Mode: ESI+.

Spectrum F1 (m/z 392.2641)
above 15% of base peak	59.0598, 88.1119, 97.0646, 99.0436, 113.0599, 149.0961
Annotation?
Tentative composition C19H38NO7+. This ion alone may not settle the call. The spectrum may be mixed. RT 136 s. CE 30.

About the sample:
MS platform: Thermo Orbitrap ID-X Tribrid
Method: positive mode lipidomics, C18
Run type: pooled QC
Sample: chromatography: Reversed phase; Thermo Accucore Vanquish C18+ UHPLC (100 x 2.1mm, 1.5um); material: Worms
Project: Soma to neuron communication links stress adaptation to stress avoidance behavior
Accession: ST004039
